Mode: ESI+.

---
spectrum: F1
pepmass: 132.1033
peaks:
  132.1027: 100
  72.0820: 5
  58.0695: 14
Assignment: Ion C6H14NO2+, likely [M+H]+ of C6H13NO2; structure open. It comes off at 0.2 min.

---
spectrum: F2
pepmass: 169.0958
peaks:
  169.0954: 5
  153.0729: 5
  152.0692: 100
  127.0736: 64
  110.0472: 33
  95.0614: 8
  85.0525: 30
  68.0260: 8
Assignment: Tentatively 2-(4,6-diamino-1,3,5-triazin-2-yl)guanidine, NC(N)=Nc1nc(N)nc(N)n1 (C4H8N8, [M+H]+). Confidence 0.67. It comes off at 0.3 min.
Structure candidates for C4H8N8 [M+H]+, most likely first: 0.67 2-(4,6-diamino-1,3,5-triazin-2-yl)guanidine, NC(N)=Nc1nc(N)nc(N)n1; 0.33 something else

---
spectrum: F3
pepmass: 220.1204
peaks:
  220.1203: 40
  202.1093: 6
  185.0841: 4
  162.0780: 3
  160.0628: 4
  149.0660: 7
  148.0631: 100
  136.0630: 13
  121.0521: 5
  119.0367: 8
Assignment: Assigned ions: 202.1093 C10H12N5+, 160.0628 C7H6N5+, 148.0631 C6H6N5+, 136.0630 C5H6N5+, 121.0521 C5H5N4+, 119.0367 C5H3N4+. Tentatively Zeatin, CC(=CCNc1nc[nH]c2ncnc1-2)CO (C10H13N5O, [M+H]+). Likely class: Imidazopyrimidines. Confidence 0.58. It comes off at 0.4 min.
Structure candidates for C10H13N5O [M+H]+, most likely first: 0.58 Zeatin, CC(=CCNc1nc[nH]c2ncnc1-2)CO; 0.09 3-ethyl-1-(7H-purin-6-yl)azetidin-3-ol, CCC1(O)CN(c2ncnc3nc[nH]c23)C1; 0.33 something else

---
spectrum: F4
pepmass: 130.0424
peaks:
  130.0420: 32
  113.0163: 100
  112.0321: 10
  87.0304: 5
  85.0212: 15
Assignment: Peaks explained: 113.0163 C4H2FN2O+, 112.0321 C4H3FN3+, 85.0212 C3H2FN2+. Likely 5-Fluorocytosine, Nc1[nH]c(=O)ncc1F (C4H4FN3O, [M+H]+). Likely class: Diazines. Confidence 0.73. It comes off at 0.6 min.
Structure candidates for C4H4FN3O [M+H]+, most likely first: 0.73 5-Fluorocytosine, Nc1[nH]c(=O)ncc1F; 0.27 something else

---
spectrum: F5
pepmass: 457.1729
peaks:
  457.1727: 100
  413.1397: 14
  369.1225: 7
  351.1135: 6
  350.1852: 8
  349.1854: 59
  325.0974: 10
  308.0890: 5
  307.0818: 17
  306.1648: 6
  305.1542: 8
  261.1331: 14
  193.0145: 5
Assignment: Fragment formulas: 349.1854 C14H30NaO8+, 325.0974 C10H22NaO8S+, 261.1331 C10H22NaO6+. Likely O=S(=O)(O)CCOCCOCCOCCOCCOCCOCCOCCO (C16H34O11S, [M+Na]+). Likely class: Organic sulfonic acids and derivatives. Confidence 0.76. It comes off at 2.5 min.
Structure candidates for C16H34O11S [M+Na]+, most likely first: 0.76 O=S(=O)(O)CCOCCOCCOCCOCCOCCOCCOCCO; 0.24 something else

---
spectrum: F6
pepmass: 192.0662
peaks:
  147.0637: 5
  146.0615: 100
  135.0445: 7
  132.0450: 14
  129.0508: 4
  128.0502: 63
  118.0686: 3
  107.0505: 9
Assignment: Fragments: 146.0615 C9H8NO+, 135.0445 C8H7O2+, 132.0450 C8H6NO+, 128.0502 C9H6N+, 107.0505 C7H7O+. Likely (2-oxo-2,3-dihydro-1H-indol-3-yl)acetic acid, O=C(O)CC1C(O)=Nc2ccccc21 (C10H9NO3, [M+H]+). Likely class: Indoles and derivatives. Confidence 0.88. It comes off at 2.6 min.
Structure candidates for C10H9NO3 [M+H]+, most likely first: 0.88 (2-oxo-2,3-dihydro-1H-indol-3-yl)acetic acid, O=C(O)CC1C(O)=Nc2ccccc21; 0.12 something else

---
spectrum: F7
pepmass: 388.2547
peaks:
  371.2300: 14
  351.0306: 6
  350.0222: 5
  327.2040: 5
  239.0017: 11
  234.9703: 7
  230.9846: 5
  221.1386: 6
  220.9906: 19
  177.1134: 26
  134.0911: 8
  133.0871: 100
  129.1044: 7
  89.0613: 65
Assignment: Main product ions: 133.0871 C6H13O3+, 89.0613 C4H9O2+. Likely Octaethylene glycol, OCCOCCOCCOCCOCCOCCOCCOCCO (C16H34O9, [M+NH4]+). Likely class: Organooxygen compounds. Confidence 0.85. It comes off at 2.8 min.
Structure candidates for C16H34O9 [M+NH4]+, most likely first: 0.85 Octaethylene glycol, OCCOCCOCCOCCOCCOCCOCCOCCO; 0.15 something else

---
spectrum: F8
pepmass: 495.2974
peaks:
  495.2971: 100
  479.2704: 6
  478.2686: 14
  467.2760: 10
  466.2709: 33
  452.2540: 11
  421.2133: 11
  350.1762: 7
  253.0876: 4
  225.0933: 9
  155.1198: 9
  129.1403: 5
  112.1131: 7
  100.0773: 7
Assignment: Ion C28H39N4O4+, likely [M+H]+ of C28H38N4O4; structure open. Likely class: Macrolactams. Confidence 0.77. It comes off at 2.8 min.
Structure candidates for C28H38N4O4 [M+H]+, most likely first: 0.17 O=C1CC2NCCCNCCCCN(CCCN1)C(=O)CCc1ccc(O)c(c1)Oc1ccc2cc1 (in silico); 0.83 something else

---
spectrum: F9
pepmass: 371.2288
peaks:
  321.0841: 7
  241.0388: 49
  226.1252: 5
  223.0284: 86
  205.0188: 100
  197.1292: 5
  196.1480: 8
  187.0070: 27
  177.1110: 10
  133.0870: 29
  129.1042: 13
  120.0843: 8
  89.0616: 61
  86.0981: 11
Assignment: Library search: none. No formula scored well. Low-mass fragments fit 129.1042 C6H13N2O+, 89.0616 C4H9O2+, 86.0981 C5H12N+. Possible markers: 89.0616 (polyethylene glycol unit). It comes off at 2.9 min.

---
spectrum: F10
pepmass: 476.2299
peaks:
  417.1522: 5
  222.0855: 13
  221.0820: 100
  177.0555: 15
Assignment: Assigned ions: 221.0820 C12H13O4+, 177.0555 C10H9O3+. Best ion formula, uncertain: C25H34NO8+. Confidence 0.62. It comes off at 2.9 min.

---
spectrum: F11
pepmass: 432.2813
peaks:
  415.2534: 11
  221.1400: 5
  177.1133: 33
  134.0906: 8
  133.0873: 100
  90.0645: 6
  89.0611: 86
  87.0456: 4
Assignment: Fragment formulas: 221.1400 C10H21O5+, 177.1133 C8H17O4+, 133.0873 C6H13O3+, 89.0611 C4H9O2+, 87.0456 C4H7O2+. Likely Nonaethylene glycol, OCCOCCOCCOCCOCCOCCOCCOCCOCCO (C18H38O10, [M+NH4]+). Likely class: Organooxygen compounds. Confidence 0.87. It comes off at 3.0 min.
Structure candidates for C18H38O10 [M+NH4]+, most likely first: 0.87 Nonaethylene glycol, OCCOCCOCCOCCOCCOCCOCCOCCOCCO; 0.13 something else

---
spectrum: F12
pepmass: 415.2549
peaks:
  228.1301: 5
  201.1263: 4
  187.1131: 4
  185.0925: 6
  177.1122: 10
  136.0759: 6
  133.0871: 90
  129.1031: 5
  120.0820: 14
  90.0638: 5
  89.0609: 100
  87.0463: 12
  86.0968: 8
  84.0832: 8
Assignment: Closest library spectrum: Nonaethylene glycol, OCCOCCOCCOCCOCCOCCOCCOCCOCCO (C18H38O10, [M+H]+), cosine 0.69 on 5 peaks; too weak to name it. No formula scored well. Low-mass fragments fit 120.0820 C8H10N+, 89.0609 C4H9O2+, 86.0968 C5H12N+. Possible markers: 89.0609 (polyethylene glycol unit). It comes off at 3.0 min.

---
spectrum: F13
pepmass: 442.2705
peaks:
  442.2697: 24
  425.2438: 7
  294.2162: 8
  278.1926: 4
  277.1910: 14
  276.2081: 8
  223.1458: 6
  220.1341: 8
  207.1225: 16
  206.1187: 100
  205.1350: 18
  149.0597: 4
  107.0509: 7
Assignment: Fragment formulas: 206.1187 C12H16NO2+, 205.1350 C12H17N2O+. Ion C25H36N3O4+, likely [M+H]+ of C25H35N3O4; structure open. Likely class: Phenols. Confidence 0.87. It comes off at 3.1 min.
Structure candidates for C25H35N3O4 [M+H]+, most likely first: 0.11 NCCCCN(CCCNC(=O)CCc1ccc(O)cc1)C(=O)CCc1ccc(O)cc1 (in silico); 0.05 O=C(CCc1ccc(O)cc1)NCCCCNCCCNC(=O)CCc1ccc(O)cc1 (in silico); 0.84 something else

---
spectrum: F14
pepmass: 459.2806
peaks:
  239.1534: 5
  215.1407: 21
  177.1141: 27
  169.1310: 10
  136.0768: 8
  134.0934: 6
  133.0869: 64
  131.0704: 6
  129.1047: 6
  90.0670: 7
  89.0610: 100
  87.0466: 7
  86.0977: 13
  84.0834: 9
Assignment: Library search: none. No formula scored well. Low-mass fragments fit 89.0610 C4H9O2+, 86.0977 C5H12N+. Possible markers: 89.0610 (polyethylene glycol unit). It comes off at 3.1 min.

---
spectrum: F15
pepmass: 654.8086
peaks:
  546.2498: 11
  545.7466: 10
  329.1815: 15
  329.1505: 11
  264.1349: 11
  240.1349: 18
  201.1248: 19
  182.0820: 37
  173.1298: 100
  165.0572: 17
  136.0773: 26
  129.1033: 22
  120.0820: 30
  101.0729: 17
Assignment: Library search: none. No formula scored well. Low-mass fragments fit 120.0820 C8H10N+, 101.0729 C4H9N2O+. Possible markers: 120.0820 (phenylalanine immonium). It comes off at 3.2 min.

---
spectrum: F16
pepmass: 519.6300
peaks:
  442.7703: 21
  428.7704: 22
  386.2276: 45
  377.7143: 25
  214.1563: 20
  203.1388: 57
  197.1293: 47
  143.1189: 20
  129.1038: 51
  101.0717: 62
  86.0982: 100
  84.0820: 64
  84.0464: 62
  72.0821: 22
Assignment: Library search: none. No formula scored well. Low-mass fragments fit 129.1038 C6H13N2O+, 101.0717 C4H9N2O+, 86.0982 C5H12N+, 84.0820 C5H10N+, 72.0821 C4H10N+. Possible markers: 86.0982 (leucine or isoleucine immonium), 84.0820 (lysine or pipecolate immonium). It comes off at 3.2 min.

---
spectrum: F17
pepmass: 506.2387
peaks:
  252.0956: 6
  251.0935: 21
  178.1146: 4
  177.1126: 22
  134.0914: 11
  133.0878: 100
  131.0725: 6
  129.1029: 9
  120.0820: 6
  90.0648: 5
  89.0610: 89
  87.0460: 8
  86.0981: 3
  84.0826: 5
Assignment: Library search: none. No formula scored well. Low-mass fragments fit 133.0878 C6H13O3+, 120.0820 C8H10N+, 89.0610 C4H9O2+. Possible markers: 133.0878 (polyethylene glycol unit), 89.0610 (polyethylene glycol unit). It comes off at 3.2 min.

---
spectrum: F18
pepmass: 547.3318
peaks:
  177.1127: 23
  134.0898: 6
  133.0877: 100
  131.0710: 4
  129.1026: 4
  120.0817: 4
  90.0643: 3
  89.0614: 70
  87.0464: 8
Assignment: Likely dodecaethylene glycol, OCCOCCOCCOCCOCCOCCOCCOCCOCCOCCOCCOCCO (C24H50O13, [M+H]+). Likely class: Organooxygen compounds. Confidence 0.82. It comes off at 3.3 min.
Structure candidates for C24H50O13 [M+H]+, most likely first: 0.82 dodecaethylene glycol, OCCOCCOCCOCCOCCOCCOCCOCCOCCOCCOCCOCCO; 0.18 something else

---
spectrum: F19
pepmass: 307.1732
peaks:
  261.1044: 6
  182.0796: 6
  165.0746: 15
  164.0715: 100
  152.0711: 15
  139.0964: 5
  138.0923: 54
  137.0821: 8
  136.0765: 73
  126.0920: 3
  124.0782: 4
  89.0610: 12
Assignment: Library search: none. No formula scored well. Low-mass fragments fit 89.0610 C4H9O2+. It comes off at 3.4 min.

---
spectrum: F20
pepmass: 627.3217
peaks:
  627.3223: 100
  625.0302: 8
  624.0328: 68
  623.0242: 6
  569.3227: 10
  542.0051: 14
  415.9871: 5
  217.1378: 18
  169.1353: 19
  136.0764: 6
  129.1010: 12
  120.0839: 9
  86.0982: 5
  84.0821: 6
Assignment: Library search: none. No formula scored well. Low-mass fragments fit 86.0982 C5H12N+, 84.0821 C5H10N+. It comes off at 3.5 min.

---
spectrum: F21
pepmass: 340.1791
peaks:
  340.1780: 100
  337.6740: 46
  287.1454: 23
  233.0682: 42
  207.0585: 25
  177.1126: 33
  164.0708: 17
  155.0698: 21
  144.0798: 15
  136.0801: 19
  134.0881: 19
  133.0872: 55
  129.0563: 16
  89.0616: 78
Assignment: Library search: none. No formula scored well. Low-mass fragments fit 129.0563 C6H9O3+, 89.0616 C4H9O2+. Possible markers: 89.0616 (polyethylene glycol unit). It comes off at 3.5 min.

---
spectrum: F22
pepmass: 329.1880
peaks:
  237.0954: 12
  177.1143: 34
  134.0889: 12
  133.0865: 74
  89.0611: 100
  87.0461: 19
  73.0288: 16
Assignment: Ion C19H25N2O3+, likely [M+H]+ of C19H24N2O3; structure open. A better scan would help confirm this. Confidence 0.75. It comes off at 3.5 min.

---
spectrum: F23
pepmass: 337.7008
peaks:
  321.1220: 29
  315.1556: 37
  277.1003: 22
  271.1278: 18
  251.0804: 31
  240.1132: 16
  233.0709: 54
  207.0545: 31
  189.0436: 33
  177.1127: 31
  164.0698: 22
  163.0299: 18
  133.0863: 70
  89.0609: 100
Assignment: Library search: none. No formula scored well. Low-mass fragments fit 89.0609 C4H9O2+. Possible markers: 89.0609 (polyethylene glycol unit). It comes off at 3.5 min.

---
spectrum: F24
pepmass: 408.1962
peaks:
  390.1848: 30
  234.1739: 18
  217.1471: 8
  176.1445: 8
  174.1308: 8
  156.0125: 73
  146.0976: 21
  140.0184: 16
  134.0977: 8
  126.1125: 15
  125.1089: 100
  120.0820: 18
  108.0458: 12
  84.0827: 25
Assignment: Main product ions: 390.1848 C20H28N3O3S+, 156.0125 C6H6NO2S+, 125.1089 C7H13N2+. Tentatively CC(C)(O)CN(CC(O)C(N)Cc1ccccc1)S(=O)(=O)c1ccc(N)cc1 (C20H29N3O4S, [M+H]+). Likely class: Benzene and substituted derivatives. Confidence 0.63. It comes off at 3.5 min.
Structure candidates for C20H29N3O4S [M+H]+, most likely first: 0.63 CC(C)(O)CN(CC(O)C(N)Cc1ccccc1)S(=O)(=O)c1ccc(N)cc1; 0.37 something else

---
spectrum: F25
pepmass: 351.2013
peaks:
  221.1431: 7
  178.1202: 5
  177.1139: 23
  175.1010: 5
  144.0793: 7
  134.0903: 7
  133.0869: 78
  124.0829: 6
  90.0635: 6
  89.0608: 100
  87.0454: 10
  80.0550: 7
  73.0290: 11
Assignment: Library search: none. Formula candidates: C16H31O8+ (70% of fragment height). Top candidate: [M+H]+ of C16H30O8. If C16H31O8+: peaks explained: 177.1139 C8H17O4+, 133.0869 C6H13O3+, 89.0608 C4H9O2+, 87.0454 C4H7O2+, 73.0290 C3H5O2+. It comes off at 3.6 min.

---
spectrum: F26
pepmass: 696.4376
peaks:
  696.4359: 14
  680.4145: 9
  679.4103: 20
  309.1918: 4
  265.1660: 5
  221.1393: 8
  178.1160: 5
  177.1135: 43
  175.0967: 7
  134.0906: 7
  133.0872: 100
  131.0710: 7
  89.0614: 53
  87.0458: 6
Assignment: Peaks explained: 133.0872 C6H13O3+, 89.0614 C4H9O2+. Likely HO-PEG15-OH, OCCOCCOCCOCCOCCOCCOCCOCCOCCOCCOCCOCCOCCOCCOCCO (C30H62O16, [M+NH4]+). Likely class: Organooxygen compounds. Confidence 0.76. It comes off at 3.6 min.
Structure candidates for C30H62O16 [M+NH4]+, most likely first: 0.76 HO-PEG15-OH, OCCOCCOCCOCCOCCOCCOCCOCCOCCOCCOCCOCCOCCOCCOCCO; 0.24 something else

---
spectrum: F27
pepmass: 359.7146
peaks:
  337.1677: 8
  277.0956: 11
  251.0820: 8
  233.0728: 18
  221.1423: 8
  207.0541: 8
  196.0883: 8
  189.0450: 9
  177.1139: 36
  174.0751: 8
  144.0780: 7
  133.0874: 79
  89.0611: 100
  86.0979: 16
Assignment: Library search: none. No formula scored well. Low-mass fragments fit 89.0611 C4H9O2+, 86.0979 C5H12N+. Possible markers: 89.0611 (polyethylene glycol unit), 86.0979 (leucine or isoleucine immonium). It comes off at 3.6 min.

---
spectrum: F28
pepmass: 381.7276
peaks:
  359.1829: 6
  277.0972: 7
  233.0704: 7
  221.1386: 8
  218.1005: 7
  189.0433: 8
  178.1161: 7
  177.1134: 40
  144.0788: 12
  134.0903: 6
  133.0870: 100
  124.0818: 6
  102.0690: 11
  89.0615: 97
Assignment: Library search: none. No formula scored well. Low-mass fragments fit 89.0615 C4H9O2+. Possible markers: 89.0615 (polyethylene glycol unit). It comes off at 3.6 min.

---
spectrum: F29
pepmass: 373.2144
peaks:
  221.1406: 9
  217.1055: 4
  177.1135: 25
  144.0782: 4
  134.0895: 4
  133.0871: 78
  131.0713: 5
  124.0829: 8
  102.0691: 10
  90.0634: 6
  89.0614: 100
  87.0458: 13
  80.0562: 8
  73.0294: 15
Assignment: Likely magnesium adduct ion: MgC17H35NO4S+. Confidence 0.54. It comes off at 3.6 min.

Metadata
Species: Homo sapiens
MS platform: maXis
Preparation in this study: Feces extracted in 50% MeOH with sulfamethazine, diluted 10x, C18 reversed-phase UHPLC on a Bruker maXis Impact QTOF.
This injection: clinical group: HIV infection with opioid and methamphetamine addiction; extract: 50% methanol; method: C18 RP-UHPLC, Bruker maXis Impact; treatment: with buffer; material: feces
Title: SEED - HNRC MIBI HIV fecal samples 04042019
Keywords: CMI, SEED, HIV, fecal, Human
